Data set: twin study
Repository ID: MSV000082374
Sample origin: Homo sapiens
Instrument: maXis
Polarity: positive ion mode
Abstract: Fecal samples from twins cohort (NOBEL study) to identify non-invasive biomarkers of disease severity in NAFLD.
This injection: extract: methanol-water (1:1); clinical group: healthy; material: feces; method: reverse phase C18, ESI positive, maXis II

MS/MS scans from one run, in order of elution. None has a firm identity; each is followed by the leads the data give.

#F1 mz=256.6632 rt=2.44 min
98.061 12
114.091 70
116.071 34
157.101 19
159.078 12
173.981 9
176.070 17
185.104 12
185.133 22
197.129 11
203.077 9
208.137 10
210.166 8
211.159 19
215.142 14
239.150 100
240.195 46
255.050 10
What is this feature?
Unknown.

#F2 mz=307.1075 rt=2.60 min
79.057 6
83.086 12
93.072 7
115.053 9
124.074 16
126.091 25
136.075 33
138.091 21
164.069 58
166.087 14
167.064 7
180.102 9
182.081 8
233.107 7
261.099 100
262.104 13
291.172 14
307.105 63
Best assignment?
Likely formula C18H14N2O3 ([M+H]+, ion C18H15N2O3+).

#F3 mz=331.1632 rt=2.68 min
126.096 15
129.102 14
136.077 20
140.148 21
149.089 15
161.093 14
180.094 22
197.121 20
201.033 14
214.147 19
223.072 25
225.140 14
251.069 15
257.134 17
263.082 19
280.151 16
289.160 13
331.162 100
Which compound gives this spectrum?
Best ion formula, uncertain: C16H24N2NaO4+. Another ion of the same compound would help confirm this.

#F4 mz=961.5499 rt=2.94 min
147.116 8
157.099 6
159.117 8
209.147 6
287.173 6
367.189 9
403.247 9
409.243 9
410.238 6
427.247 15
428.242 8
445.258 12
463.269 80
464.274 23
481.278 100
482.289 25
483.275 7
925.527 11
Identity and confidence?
The ion at 481.278 would be the monomer if this is a proton-bound dimer. Neutral losses: 2 H2O to 925.527. Small ions: 159.117 C12H15+, 147.116 C11H15+.

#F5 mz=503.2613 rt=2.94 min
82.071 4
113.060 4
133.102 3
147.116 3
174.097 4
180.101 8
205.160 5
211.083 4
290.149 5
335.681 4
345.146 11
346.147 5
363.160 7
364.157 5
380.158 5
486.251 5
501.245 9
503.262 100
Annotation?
Best ion formula, uncertain: C26H40NaO8+. Another ion of the same compound would help confirm this.

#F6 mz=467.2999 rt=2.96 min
85.065 18 C5H9O+
111.078 24
130.077 15 C10H10+•
133.100 20 C10H13+
145.097 17
173.133 15 C13H17+
181.101 14 C14H13+
183.115 13 C14H15+
293.202 17
309.181 13
315.199 16
357.213 14
395.256 35 C26H35O3+ (loss of H8O4)
413.268 100 C26H37O4+ (loss of 3 H2O)
431.279 58 C26H39O5+ (loss of 2 H2O)
432.280 16
449.289 27 C26H41O6+ (loss of H2O)
467.304 25 C26H43O7+ precursor
Best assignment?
Best ion formula, uncertain: C26H43O7+.

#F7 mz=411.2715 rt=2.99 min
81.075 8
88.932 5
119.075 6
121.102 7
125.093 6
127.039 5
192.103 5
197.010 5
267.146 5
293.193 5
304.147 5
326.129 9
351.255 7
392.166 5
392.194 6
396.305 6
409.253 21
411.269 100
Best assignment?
No confident match or formula.

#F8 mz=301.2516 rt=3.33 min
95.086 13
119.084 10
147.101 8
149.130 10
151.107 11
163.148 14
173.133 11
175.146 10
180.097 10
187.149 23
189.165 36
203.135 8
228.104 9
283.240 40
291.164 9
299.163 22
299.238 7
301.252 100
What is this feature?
The ion is C21H33O+.

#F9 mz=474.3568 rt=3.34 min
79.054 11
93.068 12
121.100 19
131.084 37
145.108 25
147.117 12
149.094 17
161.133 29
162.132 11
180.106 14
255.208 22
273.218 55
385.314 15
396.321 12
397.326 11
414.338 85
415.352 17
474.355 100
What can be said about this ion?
The ion is C29H48NO4+.

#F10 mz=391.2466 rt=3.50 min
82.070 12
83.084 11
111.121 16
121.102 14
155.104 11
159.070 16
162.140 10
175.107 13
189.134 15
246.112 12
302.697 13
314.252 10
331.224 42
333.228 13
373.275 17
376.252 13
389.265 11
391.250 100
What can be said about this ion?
Neutral losses: C2H4O2 to 331.224. Small ions: 121.102 C9H13+.

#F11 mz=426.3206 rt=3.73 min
81.069 5 C6H9+
95.083 4
119.089 5
262.254 15
308.259 100 C19H34NO2+
309.263 12
What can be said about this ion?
Likely formula C24H43NO5 ([M+H]+, ion C24H44NO5+).

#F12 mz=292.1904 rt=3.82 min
81.030 10
93.069 8 C7H9+
120.080 89 C8H10N+
121.085 27
131.031 7
149.055 7
166.085 100 C9H12NO2+
167.090 29
194.048 4
194.081 5 C10H12NO3+ (loss of C7H14)
210.057 5
223.166 5
232.101 8
251.111 4
259.921 9
263.160 8
271.151 10
277.212 6
What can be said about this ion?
[M+H]+ of C17H25NO3; best candidate, uncertain: Phe-C8:0, CCCCCCCC(=O)NC(Cc1ccccc1)C(=O)O. Class: Carboxylic acids and derivatives. This scan alone may not settle the call.
Ranked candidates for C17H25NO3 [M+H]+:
  0.67 Phe-C8:0, CCCCCCCC(=O)NC(Cc1ccccc1)C(=O)O
  0.33 not listed

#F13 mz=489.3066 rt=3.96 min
85.028 8 C4H5O2+
101.059 4 C5H9O2+
103.036 6
110.035 8 C4H4N3O+
113.061 11
136.015 23 C7H4O3+•
137.020 5
145.100 5 C11H13+
147.009 5
153.040 81 C5H5N4O2+
154.043 11
163.148 5 C12H19+
165.091 6 C10H13O2+
368.283 5
415.210 4
471.293 11 C26H39N4O4+ (loss of H2O)
487.331 7
489.308 100 C26H41N4O5+ precursor
What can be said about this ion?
Best ion formula, uncertain: C26H41N4O5+.

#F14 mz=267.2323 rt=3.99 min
79.053 15 C6H7+
81.069 40 C6H9+
83.085 27 C6H11+
91.056 14
93.069 28 C7H9+
95.086 100 C7H11+
97.099 13
109.102 51
121.102 15
135.117 40 C10H15+
147.119 19
149.133 42 C11H17+
185.157 16
225.215 12
231.206 15
249.214 13
250.215 13
267.231 45 C17H31O2+ precursor
What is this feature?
Best ion formula, uncertain: C17H31O2+. Another ion of the same compound would help confirm this.

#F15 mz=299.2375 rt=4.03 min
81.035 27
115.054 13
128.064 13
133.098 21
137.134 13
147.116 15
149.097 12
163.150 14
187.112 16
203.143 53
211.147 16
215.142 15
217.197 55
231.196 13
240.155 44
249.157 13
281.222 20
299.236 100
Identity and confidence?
Small ions: 149.097 C10H13O+, 147.116 C11H15+, 115.054 C9H7+.

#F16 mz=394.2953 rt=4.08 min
79.052 6
81.070 5 C6H9+
106.038 6
107.084 5
109.101 6 C8H13+
118.049 79 C4H8NO3+
119.056 11
120.057 4
153.126 5 C10H17O+
160.058 5
177.091 5 C11H13O2+
276.136 5
294.243 6 C18H32NO2+
309.115 5
309.151 6
337.256 5
392.260 8
394.295 100 C23H40NO4+ precursor
Which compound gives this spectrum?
Best ion formula, uncertain: C23H40NO4+.

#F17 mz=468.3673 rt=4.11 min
86.100 14
95.086 8 C7H11+
107.087 11
135.113 8
151.075 5 C9H11O2+
153.039 19
163.151 5
260.114 6
263.211 6
304.303 25
333.276 6 C22H37O2+
350.306 100 C22H40NO2+
351.311 21
352.307 6
366.301 8 C22H40NO3+
414.153 6
465.295 6
468.365 17
Identity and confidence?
Best ion formula, uncertain: C27H50NO5+.

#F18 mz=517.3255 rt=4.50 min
79.050 3
85.029 4 C4H5O2+
103.040 7 C4H7O3+
104.040 4
121.038 30 C6H5N2O+
139.050 64 C6H7N2O2+
140.053 5
193.071 4 C7H13O6+
202.029 4
212.128 4 C11H18NO3+
245.151 5 C16H21O2+
260.062 4
307.679 4
391.196 4
403.174 3
499.313 5 C29H43N2O5+ (loss of H2O)
515.368 6
517.328 100 C29H45N2O6+ precursor
What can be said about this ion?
Best ion formula, uncertain: C29H45N2O6+.

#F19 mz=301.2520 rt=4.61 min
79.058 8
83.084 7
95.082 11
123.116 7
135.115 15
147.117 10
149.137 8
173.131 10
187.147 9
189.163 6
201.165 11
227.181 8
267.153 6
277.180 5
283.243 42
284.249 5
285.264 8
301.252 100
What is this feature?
The ion is C21H33O+.

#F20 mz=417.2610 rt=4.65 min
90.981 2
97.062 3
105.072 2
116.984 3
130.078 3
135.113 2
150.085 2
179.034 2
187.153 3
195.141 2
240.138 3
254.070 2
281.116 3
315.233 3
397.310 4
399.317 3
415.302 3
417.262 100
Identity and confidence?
Best ion formula, uncertain: C23H38NaO5+. The call may need more than this one scan.

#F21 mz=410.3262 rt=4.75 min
86.060 20 C4H8NO+
132.065 100 C5H10NO3+
410.327 41 C24H44NO4+ precursor
What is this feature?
Best ion formula, uncertain: C24H44NO4+. Class: Carboxylic acids and derivatives.

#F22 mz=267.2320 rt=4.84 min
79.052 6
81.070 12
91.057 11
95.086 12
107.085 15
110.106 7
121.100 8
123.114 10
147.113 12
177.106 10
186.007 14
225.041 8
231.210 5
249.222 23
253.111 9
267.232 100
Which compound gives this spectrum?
Likely the lipid FA 17:2 (C17H30O2, [M+H]+).

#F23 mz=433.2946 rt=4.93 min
121.102 11 C9H13+
145.101 34 C11H13+
149.133 15 C11H17+
157.101 14 C12H13+
158.079 14
159.115 13
161.132 16 C12H17+
199.154 13
215.177 16
245.155 10
273.221 21 C19H29O+
309.259 82
319.240 13 C24H31+
337.255 48
355.262 100 C24H35O2+ (loss of C2H6O3)
356.266 14
415.280 26 C26H39O4+ (loss of H2O)
416.290 10 C26H40O4+•
Identity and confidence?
Best ion formula, uncertain: C26H41O5+. Class: Steroids and steroid derivatives.
Ranked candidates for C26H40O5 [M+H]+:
  0.28 CC(=O)OC1CCC2(C)C(CCC3C2CC(=O)C2(C)C(C(C)CCC(=O)O)CCC32)C1
  0.72 not listed

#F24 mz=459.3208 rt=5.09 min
81.070 4 C6H9+
83.087 2
85.028 3 C4H5O2+
95.050 2 C6H7O+
95.057 3
95.085 3 C7H11+
109.098 3
121.039 13 C6H5N2O+
139.050 53 C6H7N2O2+
140.052 7
165.090 4 C10H13O2+
441.315 3
443.317 2
459.322 100
Best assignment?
Likely formula C27H42N2O4 ([M+H]+, ion C27H43N2O4+).
Ranked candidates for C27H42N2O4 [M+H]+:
  0.39 COCC1(O)CCC2(C)C(CCC3C2CCC2(C)C(C(=O)Cn4cc(OC)cn4)CCC32)C1
  0.31 COCC12CCC(C)(O)CC1CCC1C3CCC(C(=O)Cn4cc(OC)cn4)C3(C)CCC12
  0.30 not listed

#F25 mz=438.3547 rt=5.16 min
79.052 9
95.085 12 C7H11+
107.086 17
114.091 13 C6H12NO+
119.081 8
121.102 8 C9H13+
149.133 14 C11H17+
160.095 100 C7H14NO3+
163.148 9 C12H19+
195.136 15
205.158 10 C14H21O+
219.205 7
250.201 8 C12H28NO4+
263.200 8 C17H27O2+
323.275 7
341.286 8
359.289 25
438.354 17 C26H48NO4+ precursor
Which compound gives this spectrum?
Best ion formula, uncertain: C26H48NO4+.
